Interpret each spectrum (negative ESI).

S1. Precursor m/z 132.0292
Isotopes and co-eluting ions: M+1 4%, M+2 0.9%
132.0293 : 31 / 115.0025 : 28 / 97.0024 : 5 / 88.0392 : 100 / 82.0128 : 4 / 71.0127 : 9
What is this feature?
Tentatively Aspartic acid, NC(CC(=O)O)C(=O)O (C4H7NO4, [M-H]-). (p = 0.55). Elutes at 9.7 min. Energy setting: 30.
Peak formulas, by exact mass: 132.0293: precursor; 115.0025: C4H3O4- (NH3 lost); 88.0392: C3H6NO2- (CO2 lost); 71.0127: C3H3O2- (CH3NO2 lost)
Ranked candidates for C4H7NO4 [M-H]-: 55% Aspartic acid, NC(CC(=O)O)C(=O)O; 45% not listed

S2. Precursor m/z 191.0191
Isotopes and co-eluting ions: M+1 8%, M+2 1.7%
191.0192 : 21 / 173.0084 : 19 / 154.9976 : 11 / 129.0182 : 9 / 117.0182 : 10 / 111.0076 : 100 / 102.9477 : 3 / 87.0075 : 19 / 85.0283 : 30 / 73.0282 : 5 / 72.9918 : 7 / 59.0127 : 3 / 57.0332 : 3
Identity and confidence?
[M-H]- of C6H8O7; probably Citric acid, O=C(O)CC(O)(CC(=O)O)C(=O)O or a near isomer. Likely class: Carboxylic acids and derivatives. (p = 0.81). Elutes at 9.8 min. Energy setting: 30.
Peak formulas, by exact mass: 191.0192: precursor; 173.0084: C6H5O6- (H2O lost); 129.0182: C5H5O4- (CH2O3 lost); 117.0182: C4H5O4- (C2H2O3 lost); 111.0076: C5H3O3- (CH4O4 lost); 87.0075: C3H3O3-; 85.0283: C4H5O2-; 73.0282: C3H5O2-; 72.9918: C2HO3-
Ranked candidates for C6H8O7 [M-H]-: 46% Citric acid, O=C(O)CC(O)(CC(=O)O)C(=O)O; 54% not listed

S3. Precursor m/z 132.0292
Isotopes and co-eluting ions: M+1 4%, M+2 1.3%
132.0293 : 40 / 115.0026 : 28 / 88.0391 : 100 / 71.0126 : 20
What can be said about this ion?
Tentatively Aspartic acid, NC(CC(=O)O)C(=O)O (C4H7NO4, [M-H]-). (p = 0.55). Elutes at 9.8 min. Energy setting: 30.
Peak formulas, by exact mass: 132.0293: precursor; 115.0026: C4H3O4- (NH3 lost); 88.0391: C3H6NO2- (CO2 lost); 71.0126: C3H3O2- (CH3NO2 lost)
Ranked candidates for C4H7NO4 [M-H]-: 55% Aspartic acid, NC(CC(=O)O)C(=O)O; 45% not listed

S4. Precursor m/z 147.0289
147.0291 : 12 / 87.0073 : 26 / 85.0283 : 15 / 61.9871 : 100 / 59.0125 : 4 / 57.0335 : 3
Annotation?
The ion is C5H7O5-. Some main peaks are unassigned, so the spectrum may be mixed. The spectrum may be mixed. Elutes at 9.8 min. Energy setting: 30.

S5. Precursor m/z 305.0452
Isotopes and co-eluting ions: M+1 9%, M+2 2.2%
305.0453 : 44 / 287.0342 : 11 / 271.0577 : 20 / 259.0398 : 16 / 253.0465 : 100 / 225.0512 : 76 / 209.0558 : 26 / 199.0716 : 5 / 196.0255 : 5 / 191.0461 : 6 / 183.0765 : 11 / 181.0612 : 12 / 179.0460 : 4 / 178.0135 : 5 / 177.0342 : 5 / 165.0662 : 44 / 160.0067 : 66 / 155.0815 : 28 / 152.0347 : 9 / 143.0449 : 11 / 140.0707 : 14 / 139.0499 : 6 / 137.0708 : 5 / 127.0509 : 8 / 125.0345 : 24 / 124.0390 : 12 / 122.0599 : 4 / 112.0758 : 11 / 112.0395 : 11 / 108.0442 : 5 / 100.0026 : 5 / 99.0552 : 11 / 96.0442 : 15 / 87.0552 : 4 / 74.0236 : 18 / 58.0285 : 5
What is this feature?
Tentative composition C10H13N2O7S-. (p = 0.81). Elutes at 9.8 min. Energy setting: 30.
Peak formulas, by exact mass: 305.0453: precursor; 287.0342: C10H11N2O6S- (H2O lost); 209.0558: C9H9N2O4- (CH4O3S lost); 199.0716: C8H11N2O4-; 196.0255: C5H10NO5S-; 183.0765: C8H11N2O3-; 181.0612: C8H9N2O3-; 165.0662: C8H9N2O2-; 160.0067: C5H6NO3S-; 155.0815: C7H11N2O2-; 152.0347: C7H6NO3-; 143.0449: C5H7N2O3-; 140.0707: C7H10NO2-; 139.0499: C6H7N2O2-; 137.0708: C7H9N2O-; 127.0509: C5H7N2O2-; 125.0345: C5H5N2O2-; 124.0390: C6H6NO2-; 112.0758: C6H10NO-; 112.0395: C5H6NO2-; 108.0442: C6H6NO-; 100.0026: C3H2NO3-; 99.0552: C4H7N2O-; 96.0442: C5H6NO-; 74.0236: C2H4NO2-; 58.0285: C2H4NO-

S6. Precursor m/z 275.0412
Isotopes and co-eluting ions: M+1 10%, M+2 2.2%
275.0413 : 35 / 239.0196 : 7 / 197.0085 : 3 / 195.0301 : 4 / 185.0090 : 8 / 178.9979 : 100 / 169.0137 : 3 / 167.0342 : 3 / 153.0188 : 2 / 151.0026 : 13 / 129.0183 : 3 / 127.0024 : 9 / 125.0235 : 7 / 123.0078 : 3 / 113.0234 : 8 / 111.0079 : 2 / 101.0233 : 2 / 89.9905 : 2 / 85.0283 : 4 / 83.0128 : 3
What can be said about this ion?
Tentative composition C10H11O9-. (p = 0.66). Elutes at 9.8 min. Energy setting: 30.
Peak formulas, by exact mass: 275.0413: precursor; 239.0196: C10H7O7- (2 H2O lost); 185.0090: C7H5O6- (C3H6O3 lost); 127.0024: C5H3O4-; 125.0235: C6H5O3-; 113.0234: C5H5O3-

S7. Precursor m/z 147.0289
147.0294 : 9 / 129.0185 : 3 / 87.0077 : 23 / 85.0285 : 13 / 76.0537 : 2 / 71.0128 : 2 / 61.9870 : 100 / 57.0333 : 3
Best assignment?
By mass alone: 87.0077 C3H3O3-. No confident formula. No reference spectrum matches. The spectrum may be mixed. Elutes at 9.9 min. Energy setting: 30.

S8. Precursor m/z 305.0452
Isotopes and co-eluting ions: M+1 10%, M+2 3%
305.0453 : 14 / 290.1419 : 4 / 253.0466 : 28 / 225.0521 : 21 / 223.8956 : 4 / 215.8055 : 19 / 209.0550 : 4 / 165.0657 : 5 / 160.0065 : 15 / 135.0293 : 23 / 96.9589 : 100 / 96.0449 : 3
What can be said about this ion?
Tentative composition C10H13N2O7S-. This scan alone may not settle the call. (p = 0.79). Elutes at 9.9 min. Energy setting: 30.
Peak formulas, by exact mass: 305.0453: precursor; 165.0657: C8H9N2O2-; 160.0065: C5H6NO3S-; 135.0293: C4H7O5-; 96.9589: HO4S-

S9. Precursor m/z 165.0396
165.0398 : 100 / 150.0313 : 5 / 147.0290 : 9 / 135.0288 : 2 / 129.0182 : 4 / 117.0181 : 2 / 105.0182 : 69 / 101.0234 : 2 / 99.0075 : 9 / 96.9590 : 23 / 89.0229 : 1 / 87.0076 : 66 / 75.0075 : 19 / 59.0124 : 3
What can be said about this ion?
Tentative composition C5H9O6-. (p = 0.79). Elutes at 9.9 min. Energy setting: 30.
Peak formulas, by exact mass: 165.0398: precursor; 147.0290: C5H7O5- (H2O lost); 129.0182: C5H5O4- (2 H2O lost); 105.0182: C3H5O4- (C2H4O2 lost); 99.0075: C4H3O3- (CH6O3 lost); 87.0076: C3H3O3- (C2H6O3 lost); 75.0075: C2H3O3- (C3H6O3 lost); 59.0124: C2H3O2-

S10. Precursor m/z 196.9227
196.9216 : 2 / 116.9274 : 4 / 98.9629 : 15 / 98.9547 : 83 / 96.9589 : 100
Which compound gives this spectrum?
Likely inorganic or metal-containing ion. (p = 0.80). Elutes at 9.9 min. Energy setting: 30.

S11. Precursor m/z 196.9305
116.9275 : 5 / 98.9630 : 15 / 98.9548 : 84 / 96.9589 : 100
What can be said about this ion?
Likely inorganic or metal-containing ion. (p = 0.80) The spectrum may be mixed. Elutes at 9.9 min. Energy setting: 30.

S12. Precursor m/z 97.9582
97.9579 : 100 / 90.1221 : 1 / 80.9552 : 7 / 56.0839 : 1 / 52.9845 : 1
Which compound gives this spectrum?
Likely inorganic or metal-containing ion. (p = 0.65). Elutes at 9.9 min. Energy setting: 30.

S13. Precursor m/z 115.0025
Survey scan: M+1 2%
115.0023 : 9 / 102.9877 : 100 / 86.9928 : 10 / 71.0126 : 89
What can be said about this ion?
Tentative composition C4H3O4-. This scan alone may not settle the call. Some main peaks are unassigned, so the spectrum may be mixed. Elutes at 10.0 min. Energy setting: 30.

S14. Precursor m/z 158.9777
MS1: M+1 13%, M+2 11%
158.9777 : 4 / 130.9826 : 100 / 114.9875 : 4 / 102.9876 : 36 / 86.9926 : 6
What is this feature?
Probably not a sample metabolite as such: magnesium adduct ion, MgC3H3O6-. (p = 0.86). Elutes at 10.0 min. Energy setting: 30.

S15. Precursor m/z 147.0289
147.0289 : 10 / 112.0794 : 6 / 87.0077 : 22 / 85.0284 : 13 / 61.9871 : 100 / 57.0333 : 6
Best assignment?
Tentative composition C5H7O5-. This scan alone may not settle the call. Some main peaks are unassigned, so the spectrum may be mixed. The spectrum may be mixed. Elutes at 10.0 min. Energy setting: 30.

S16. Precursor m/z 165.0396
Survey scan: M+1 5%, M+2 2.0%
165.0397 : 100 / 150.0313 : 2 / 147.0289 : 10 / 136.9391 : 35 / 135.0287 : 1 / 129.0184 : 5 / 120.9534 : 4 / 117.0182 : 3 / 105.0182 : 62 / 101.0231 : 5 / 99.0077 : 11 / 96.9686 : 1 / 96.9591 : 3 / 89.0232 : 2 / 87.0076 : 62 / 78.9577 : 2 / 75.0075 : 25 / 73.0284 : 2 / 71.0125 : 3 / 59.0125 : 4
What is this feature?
Tentative composition C5H9O6-. (p = 0.87). Elutes at 10.0 min. Energy setting: 30.
Peak formulas, by exact mass: 165.0397: precursor; 147.0289: C5H7O5- (H2O lost); 129.0184: C5H5O4- (2 H2O lost); 117.0182: C4H5O4- (CH4O2 lost); 105.0182: C3H5O4- (C2H4O2 lost); 101.0231: C4H5O3- (CH2O2 + H2O lost); 99.0077: C4H3O3- (CH6O3 lost); 87.0076: C3H3O3- (C2H6O3 lost); 75.0075: C2H3O3- (C3H6O3 lost); 71.0125: C3H3O2- (C2H6O4 lost); 59.0125: C2H3O2-

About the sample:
Sample origin: Arabidopsis thaliana
Mass spectrometer: Thermo Q Exactive HF hybrid Orbitrap
Preparation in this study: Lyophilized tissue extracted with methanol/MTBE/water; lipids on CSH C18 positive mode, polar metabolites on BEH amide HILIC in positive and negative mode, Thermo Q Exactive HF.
Method: HILIC amide, negative mode
Material: plant tissue
Dataset: Arabidopsis Nit1 knockout metabolomics
